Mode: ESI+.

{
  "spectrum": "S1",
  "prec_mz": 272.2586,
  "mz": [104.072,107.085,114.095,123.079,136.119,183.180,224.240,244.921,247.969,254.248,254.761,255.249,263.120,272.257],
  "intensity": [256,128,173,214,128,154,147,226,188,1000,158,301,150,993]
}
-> Ion formula probably C16H34NO2+. This scan alone may not settle the call. It comes off at 297 s.

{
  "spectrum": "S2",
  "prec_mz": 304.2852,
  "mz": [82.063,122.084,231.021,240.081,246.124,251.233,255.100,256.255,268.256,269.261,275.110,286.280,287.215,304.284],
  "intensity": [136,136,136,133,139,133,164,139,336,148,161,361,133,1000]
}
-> Ion formula probably C17H38NO3+. This scan alone may not settle the call. Much of the strong signal is not assigned to this ion. It comes off at 303 s.

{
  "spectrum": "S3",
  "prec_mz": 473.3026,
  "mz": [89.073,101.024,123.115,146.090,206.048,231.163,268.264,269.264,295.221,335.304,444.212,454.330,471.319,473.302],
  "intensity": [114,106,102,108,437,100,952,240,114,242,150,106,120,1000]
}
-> By mass alone: 101.024 C4H5O3+. Formula: undetermined. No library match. It comes off at 316 s.

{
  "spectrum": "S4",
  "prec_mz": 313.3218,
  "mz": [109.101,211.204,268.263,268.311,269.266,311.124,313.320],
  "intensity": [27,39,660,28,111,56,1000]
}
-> C19H41N2O+; most likely C19H40N2O as [M+H]+. No structure assigned. This scan alone may not settle the call. Confidence 0.75. It comes off at 321 s.
Fragment ions: 313.320 C19H41N2O+ (precursor) | 268.263 C17H34NO+ (loss of C2H7N) | 211.204 C14H27O+ (loss of C5H14N2) | 109.101 C8H13+

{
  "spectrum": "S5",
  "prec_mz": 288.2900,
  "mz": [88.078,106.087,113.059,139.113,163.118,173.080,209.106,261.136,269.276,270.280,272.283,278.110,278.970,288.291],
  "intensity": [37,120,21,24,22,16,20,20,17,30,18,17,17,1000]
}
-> Ion formula probably C17H38NO2+. This scan alone may not settle the call. It comes off at 296 s.

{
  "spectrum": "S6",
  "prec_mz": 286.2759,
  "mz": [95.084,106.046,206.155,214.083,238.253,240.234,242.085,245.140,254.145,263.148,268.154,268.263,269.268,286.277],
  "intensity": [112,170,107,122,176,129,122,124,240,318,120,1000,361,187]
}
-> C17H36NO2+; most likely C17H35NO2 as [M+H]+. No structure assigned. It comes off at 313 s.

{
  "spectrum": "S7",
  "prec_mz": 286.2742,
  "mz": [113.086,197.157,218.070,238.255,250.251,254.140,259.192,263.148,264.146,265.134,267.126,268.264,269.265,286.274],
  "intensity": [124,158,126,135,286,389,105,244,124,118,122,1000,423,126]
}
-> Ion formula probably C17H36NO2+. This scan alone may not settle the call. Much of the strong signal is not assigned to this ion. It comes off at 316 s.

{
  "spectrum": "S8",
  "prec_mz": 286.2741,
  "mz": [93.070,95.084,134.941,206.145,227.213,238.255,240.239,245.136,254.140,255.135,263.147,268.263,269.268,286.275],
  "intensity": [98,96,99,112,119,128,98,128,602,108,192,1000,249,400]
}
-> Composition C17H36NO2+; not identified further. This scan alone may not settle the call. It comes off at 315 s.

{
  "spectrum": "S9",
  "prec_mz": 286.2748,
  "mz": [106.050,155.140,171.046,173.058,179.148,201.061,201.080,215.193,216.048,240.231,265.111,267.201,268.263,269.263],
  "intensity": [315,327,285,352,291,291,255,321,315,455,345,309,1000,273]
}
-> Neutral losses: C2H6O to 240.231. Formula: undetermined. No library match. It comes off at 311 s.

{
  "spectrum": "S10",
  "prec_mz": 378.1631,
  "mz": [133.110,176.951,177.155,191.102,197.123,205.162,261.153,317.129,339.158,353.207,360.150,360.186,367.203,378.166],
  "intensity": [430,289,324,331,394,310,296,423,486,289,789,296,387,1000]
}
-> Neutral losses: H2O to 360.150. Formula: undetermined. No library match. It comes off at 301 s.

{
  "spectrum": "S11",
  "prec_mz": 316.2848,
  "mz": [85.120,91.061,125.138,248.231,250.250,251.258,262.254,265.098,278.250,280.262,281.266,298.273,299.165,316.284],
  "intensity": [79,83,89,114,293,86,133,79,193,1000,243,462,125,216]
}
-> Composition C18H38NO3+; not identified further. This scan alone may not settle the call. Confidence 0.92. It comes off at 296 s.
Fragment ions: 316.284 C18H38NO3+ (precursor) | 298.273 C18H36NO2+ (loss of H2O) | 280.262 C18H34NO+ (loss of 2 H2O) | 262.254 C18H32N+ (loss of 3 H2O)
Structure candidates for C18H34O3 [M+NH4]+, most likely first: 0.19 FA 18:1+1O, CCCCCCCCC1OC1CCCCCCCC(=O)O | 0.81 none of these

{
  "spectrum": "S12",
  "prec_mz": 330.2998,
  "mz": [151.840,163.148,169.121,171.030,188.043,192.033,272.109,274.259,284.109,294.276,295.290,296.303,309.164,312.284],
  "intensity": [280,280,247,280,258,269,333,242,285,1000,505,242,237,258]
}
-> Neutral losses: 2 H2O to 294.276. Formula: undetermined. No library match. It comes off at 306 s.

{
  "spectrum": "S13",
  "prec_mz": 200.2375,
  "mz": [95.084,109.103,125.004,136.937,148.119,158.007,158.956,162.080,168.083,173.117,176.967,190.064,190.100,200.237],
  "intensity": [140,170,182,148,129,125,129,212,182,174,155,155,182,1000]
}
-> Ion formula probably C13H30N+. This scan alone may not settle the call. Much of the strong signal is not assigned to this ion. It comes off at 292 s.

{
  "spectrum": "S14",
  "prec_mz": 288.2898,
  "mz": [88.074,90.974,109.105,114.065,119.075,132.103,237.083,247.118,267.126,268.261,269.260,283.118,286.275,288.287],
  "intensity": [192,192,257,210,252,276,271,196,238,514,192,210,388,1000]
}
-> By mass alone: 132.103 C6H14NO2+. Formula: undetermined. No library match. It comes off at 309 s.

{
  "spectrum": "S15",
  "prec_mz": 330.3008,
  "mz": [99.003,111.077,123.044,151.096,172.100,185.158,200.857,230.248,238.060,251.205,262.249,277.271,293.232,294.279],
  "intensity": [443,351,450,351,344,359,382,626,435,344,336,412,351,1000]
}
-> Ion formula probably C19H40NO3+. This scan alone may not settle the call. Much of the strong signal is not assigned to this ion. It comes off at 305 s.

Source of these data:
Organism or sample type: Homo sapiens
Mass spectrometer: maXis
Sample: extract: ethanol-water (1:1); clinical group: healthy; material: hand skin swab; method: C18 reverse phase, ESI positive, maXis
Dataset: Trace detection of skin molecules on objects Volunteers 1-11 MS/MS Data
